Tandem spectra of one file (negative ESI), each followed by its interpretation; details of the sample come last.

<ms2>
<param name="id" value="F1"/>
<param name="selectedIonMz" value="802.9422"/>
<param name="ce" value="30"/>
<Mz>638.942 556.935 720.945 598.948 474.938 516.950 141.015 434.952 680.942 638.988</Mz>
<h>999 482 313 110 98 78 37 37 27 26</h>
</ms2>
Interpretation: Probably not a sample metabolite as such: salt cluster ion, C16H28O21PNa6K2-. Estimated probability 0.90. Elutes at 6.0 min.

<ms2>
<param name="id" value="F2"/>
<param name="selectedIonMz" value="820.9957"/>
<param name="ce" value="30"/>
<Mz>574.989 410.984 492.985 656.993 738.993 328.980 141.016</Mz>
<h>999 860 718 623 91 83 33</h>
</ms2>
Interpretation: Probably not a sample metabolite as such: salt cluster ion, C16H26N2O23Na9-. Estimated probability 0.86. Elutes at 6.0 min.

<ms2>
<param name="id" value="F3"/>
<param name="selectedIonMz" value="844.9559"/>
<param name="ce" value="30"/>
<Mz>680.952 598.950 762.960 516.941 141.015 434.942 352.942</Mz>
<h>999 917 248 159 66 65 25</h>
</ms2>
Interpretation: Probably not a sample metabolite as such: salt cluster ion, C18H30O22PNa6K2-. Estimated probability 0.92. Elutes at 6.0 min.

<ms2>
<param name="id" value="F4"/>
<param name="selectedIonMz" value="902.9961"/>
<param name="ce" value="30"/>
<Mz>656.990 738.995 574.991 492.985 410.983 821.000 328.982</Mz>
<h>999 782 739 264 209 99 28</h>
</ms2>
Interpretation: Probably not a sample metabolite as such: salt cluster ion, C20H31O22F3Na8K-. Estimated probability 0.91. Elutes at 6.0 min.

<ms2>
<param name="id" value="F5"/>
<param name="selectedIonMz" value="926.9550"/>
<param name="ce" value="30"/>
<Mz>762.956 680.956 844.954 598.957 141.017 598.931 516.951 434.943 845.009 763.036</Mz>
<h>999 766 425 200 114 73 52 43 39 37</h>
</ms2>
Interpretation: Probably not a sample metabolite as such: salt cluster ion, C20H33O24PNa7K2-. Estimated probability 0.91. Elutes at 6.0 min.

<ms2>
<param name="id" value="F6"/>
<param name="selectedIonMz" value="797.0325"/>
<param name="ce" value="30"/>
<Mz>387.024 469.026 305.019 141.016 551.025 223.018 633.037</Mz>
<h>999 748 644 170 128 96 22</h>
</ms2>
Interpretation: Probably not a sample metabolite as such: salt cluster ion, C20H30O20Na9-. Estimated probability 0.83. Elutes at 6.0 min.

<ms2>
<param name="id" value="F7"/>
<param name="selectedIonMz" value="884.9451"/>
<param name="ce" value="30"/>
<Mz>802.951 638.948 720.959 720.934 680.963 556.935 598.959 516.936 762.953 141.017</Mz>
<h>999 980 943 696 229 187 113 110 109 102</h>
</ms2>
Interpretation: Probably not a sample metabolite as such: salt cluster ion, C18H31O23PNa7K2-. Estimated probability 0.78. Elutes at 6.0 min.

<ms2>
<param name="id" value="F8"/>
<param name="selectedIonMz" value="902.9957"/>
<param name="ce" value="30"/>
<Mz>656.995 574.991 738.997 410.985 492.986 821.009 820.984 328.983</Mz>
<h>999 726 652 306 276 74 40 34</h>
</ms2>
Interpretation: Probably not a sample metabolite as such: salt cluster ion, C20H31O22F3Na8K-. Estimated probability 0.91. Elutes at 6.0 min.

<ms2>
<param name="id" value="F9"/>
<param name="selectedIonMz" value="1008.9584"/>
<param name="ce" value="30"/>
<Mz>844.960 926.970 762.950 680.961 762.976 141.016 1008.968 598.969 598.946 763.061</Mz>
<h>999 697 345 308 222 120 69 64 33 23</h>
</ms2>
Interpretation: Probably not a sample metabolite as such: salt cluster ion, C22H36O26PNa8K2-. Estimated probability 0.90. Elutes at 6.0 min.

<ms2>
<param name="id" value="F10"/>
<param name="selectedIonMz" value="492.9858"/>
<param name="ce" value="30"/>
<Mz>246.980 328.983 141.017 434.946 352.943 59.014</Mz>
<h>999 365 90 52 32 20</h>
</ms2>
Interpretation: Likely inorganic or metal-containing ion. Estimated probability 0.80. Elutes at 6.0 min.

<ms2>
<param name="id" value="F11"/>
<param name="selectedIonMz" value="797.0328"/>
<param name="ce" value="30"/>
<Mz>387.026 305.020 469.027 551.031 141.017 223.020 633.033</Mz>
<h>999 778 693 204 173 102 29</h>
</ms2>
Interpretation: Probably not a sample metabolite as such: salt cluster ion, C20H30O20Na9-. Estimated probability 0.83. Elutes at 6.0 min.

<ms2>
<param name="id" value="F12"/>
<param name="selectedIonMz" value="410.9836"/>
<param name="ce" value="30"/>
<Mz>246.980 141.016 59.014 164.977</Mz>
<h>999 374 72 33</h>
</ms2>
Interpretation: Likely inorganic or metal-containing ion. A better scan would help confirm this. Estimated probability 0.78. Elutes at 6.0 min.

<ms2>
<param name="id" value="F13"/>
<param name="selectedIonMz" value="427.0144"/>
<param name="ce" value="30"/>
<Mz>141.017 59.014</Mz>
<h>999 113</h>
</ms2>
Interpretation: Probably not a sample metabolite as such: salt cluster ion, C10H16O11Na5-. Estimated probability 0.88. Elutes at 6.0 min.

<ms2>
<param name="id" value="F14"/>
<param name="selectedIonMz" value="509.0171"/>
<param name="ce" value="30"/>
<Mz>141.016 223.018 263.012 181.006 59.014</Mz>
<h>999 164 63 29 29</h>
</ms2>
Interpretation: Probably not a sample metabolite as such: salt cluster ion, C12H19O13Na6-. Estimated probability 0.65. Elutes at 6.0 min.

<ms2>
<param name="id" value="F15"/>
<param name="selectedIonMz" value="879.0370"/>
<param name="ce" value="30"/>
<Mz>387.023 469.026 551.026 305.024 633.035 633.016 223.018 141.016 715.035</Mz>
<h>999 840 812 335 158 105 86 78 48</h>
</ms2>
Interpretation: Probably not a sample metabolite as such: salt cluster ion, C22H33O22Na10-. Estimated probability 0.88. Elutes at 6.0 min.

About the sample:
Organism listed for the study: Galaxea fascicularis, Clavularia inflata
Instrument: ABI Sciex 6600 TripleTOF
Study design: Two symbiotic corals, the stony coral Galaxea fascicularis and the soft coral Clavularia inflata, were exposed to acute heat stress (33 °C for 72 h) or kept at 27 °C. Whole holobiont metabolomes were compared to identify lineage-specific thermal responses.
Preparation in this study: Frozen holobiont ground, extracted with methanol/acetonitrile/water (2:2:1), dried, reconstituted in acetonitrile/water; HILIC (BEH Amide) LC-MS/MS on TripleTOF 6600, IDA, positive and negative modes.
Sample: time: 72 h; treatment: control (27 °C); method: HILIC, negative mode; material: whole coral holobiont
Title: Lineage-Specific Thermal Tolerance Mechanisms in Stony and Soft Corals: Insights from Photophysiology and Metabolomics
